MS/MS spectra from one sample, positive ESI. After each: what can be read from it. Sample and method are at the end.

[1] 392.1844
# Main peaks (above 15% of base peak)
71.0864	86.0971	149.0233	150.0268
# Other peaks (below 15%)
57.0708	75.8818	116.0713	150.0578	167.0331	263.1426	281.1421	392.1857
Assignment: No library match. No confident formula. Fragments with one fitting formula: 149.0233 C8H5O3+, 116.0713 C5H10NO2+, 86.0971 C5H12N+. Often a marker: 149.0233 (phthalate), 86.0971 (leucine or isoleucine immonium); isomers are possible. It comes off at 521 s.

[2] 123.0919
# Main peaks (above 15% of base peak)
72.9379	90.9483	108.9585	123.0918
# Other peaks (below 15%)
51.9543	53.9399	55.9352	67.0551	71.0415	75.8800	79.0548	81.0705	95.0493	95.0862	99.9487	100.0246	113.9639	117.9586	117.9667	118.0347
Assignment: Best ion formula, uncertain: C7H11N2+. The call may need more than this one scan. Some main peaks are unassigned, so the spectrum may be mixed. It comes off at 544 s.

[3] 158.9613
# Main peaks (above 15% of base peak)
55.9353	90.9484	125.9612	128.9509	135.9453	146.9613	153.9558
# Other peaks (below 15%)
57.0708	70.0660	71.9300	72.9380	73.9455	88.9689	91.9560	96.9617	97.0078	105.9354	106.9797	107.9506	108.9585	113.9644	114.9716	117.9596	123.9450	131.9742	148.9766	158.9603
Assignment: Likely inorganic or metal-containing ion. It comes off at 540 s.

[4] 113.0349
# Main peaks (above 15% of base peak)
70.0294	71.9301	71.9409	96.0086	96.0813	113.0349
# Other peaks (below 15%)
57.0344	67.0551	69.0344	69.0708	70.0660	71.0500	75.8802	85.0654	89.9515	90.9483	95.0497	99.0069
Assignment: Best ion formula, uncertain: C4H5N2O2+. It comes off at 532 s.

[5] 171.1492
# Main peaks (above 15% of base peak)
69.0707 [C5H9+ (loss of C4H10N2O)]	72.0452 [C3H6NO+ (loss of C6H13N)]	89.0716 [C3H9N2O+ (loss of C6H10)]	171.1491 [precursor]
# Other peaks (below 15%)
51.0227 [C4H3+ (loss of C5H16N2O)]	55.0551 [C4H7+ (loss of C5H12N2O)]	61.0723	83.0863 [C6H11+ (loss of C3H8N2O)]	95.0860 [C7H11+ (loss of C2H8N2O)]	128.9504	135.1175
Assignment: Tentatively 3-Cyclohexyl-1,1-dimethylurea, CN(C)C(=O)NC1CCCCC1 (C9H18N2O, [M+H]+). It comes off at 550 s.
Chance of each structure for C9H18N2O [M+H]+: 3-Cyclohexyl-1,1-dimethylurea, CN(C)C(=O)NC1CCCCC1 0.60; none of these 0.40

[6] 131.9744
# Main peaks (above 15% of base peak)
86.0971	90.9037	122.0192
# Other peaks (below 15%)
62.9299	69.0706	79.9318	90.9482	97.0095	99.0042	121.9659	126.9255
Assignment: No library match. No confident formula. It comes off at 549 s.

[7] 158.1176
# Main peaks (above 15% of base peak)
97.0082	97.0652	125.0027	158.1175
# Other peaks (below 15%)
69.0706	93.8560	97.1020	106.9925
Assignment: The ion is C8H16NO2+. This ion alone may not settle the call. Some main peaks are unassigned, so the spectrum may be mixed. It comes off at 521 s.

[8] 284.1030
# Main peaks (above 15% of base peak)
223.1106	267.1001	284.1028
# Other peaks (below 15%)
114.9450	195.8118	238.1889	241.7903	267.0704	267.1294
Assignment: Best ion formula, uncertain: C15H14N3O3+. A better scan would help confirm this. It comes off at 527 s.

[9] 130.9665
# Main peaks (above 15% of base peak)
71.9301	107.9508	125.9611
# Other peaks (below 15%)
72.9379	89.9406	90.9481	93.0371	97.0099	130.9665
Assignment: Likely inorganic or metal-containing ion. It comes off at 531 s.

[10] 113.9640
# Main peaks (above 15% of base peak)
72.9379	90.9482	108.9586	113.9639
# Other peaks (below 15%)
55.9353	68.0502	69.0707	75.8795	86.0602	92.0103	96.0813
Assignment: Probably not a sample metabolite as such: iron adduct ion, FeC2H4NO+. It comes off at 551 s.

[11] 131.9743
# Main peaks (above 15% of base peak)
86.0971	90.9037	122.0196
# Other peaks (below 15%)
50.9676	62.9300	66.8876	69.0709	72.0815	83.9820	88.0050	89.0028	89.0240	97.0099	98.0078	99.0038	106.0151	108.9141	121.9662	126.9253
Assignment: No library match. No confident formula. It comes off at 526 s.

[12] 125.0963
# Main peaks (above 15% of base peak)
55.0552 [C4H7+ (loss of C4H6O)]	55.9353	79.0550 [C6H7+ (loss of C2H6O)]	81.0705 [C6H9+ (loss of C2H4O)]	97.1017 [C7H13+ (loss of CO)]	116.9724	125.0965 [precursor]
# Other peaks (below 15%)
55.0187 [C3H3O+ (loss of C5H10)]	67.0550 [C5H7+ (loss of C3H6O)]	69.0707 [C5H9+ (loss of C3H4O)]	83.0863 [C6H11+ (loss of C2H2O)]	88.9302	107.0859 [C8H11+ (loss of H2O)]	115.9643	121.8755
Assignment: The ion is C8H13O+. It comes off at 544 s.

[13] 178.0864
# Main peaks (above 15% of base peak)
88.0223	132.0444 [C8H6NO+ (loss of C2H6O)]	132.0810 [C9H10N+ (loss of CH2O2)]	160.0754 [C10H10NO+ (loss of H2O)]	172.9532	178.0863 [precursor]
# Other peaks (below 15%)
56.9658	75.8810	118.0655 [C8H8N+ (loss of C2H4O2)]	120.9192	142.0655 [C10H8N+ (loss of 2 H2O)]	147.1843	150.0562 [C8H8NO2+ (loss of C2H4)]	157.0816
Assignment: Best ion formula, uncertain: C10H12NO2+. This ion alone may not settle the call. It comes off at 520 s.

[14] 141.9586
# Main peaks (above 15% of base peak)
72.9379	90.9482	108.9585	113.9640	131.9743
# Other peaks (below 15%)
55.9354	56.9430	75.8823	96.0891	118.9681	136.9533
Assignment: Likely inorganic or metal-containing ion. It comes off at 535 s.

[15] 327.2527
# Main peaks (above 15% of base peak)
57.0708 [C4H9+]	127.1119 [C8H15O+]	327.2518 [precursor]
# Other peaks (below 15%)
84.8819	109.1016 [C8H13+]	122.0531
Assignment: Best ion formula, uncertain: C19H35O4+. It comes off at 523 s.

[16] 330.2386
# Main peaks (above 15% of base peak)
72.0816 [C4H10N+]	86.0970 [C5H12N+]	171.1492 [C9H19N2O+ (loss of C7H13NO3)]	185.1646 [C10H21N2O+ (loss of C6H11NO3)]	199.1437
# Other peaks (below 15%)
55.0552	75.9381	120.8463	125.9464	138.9209	189.1744	213.1594	217.1557 [C10H21N2O3+ (loss of C6H11NO)]	231.1705 [C11H23N2O3+ (loss of C5H9NO)]	258.8954	275.1508	330.2392 [precursor]
Assignment: Tentatively Val-Val-Ile, CCC(C)C(NC(=O)C(NC(=O)C(N)C(C)C)C(C)C)C(=O)O or a related isomer (C16H31N3O4, [M+H]+). It comes off at 554 s.
Chance of each structure for C16H31N3O4 [M+H]+: Val-Val-Ile, CCC(C)C(NC(=O)C(NC(=O)C(N)C(C)C)C(C)C)C(=O)O 0.21; Val-Ile-Val, CCC(C)C(NC(=O)C(N)C(C)C)C(=O)NC(C(=O)O)C(C)C 0.13; none of these 0.66

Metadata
Mass spectrometer: Q Exactive
Method: iterative inclusion list acquisition
Material: sewage sludge
Study: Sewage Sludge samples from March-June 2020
Tags: sludge, wastewater, pharmaceuticals, COVID-19
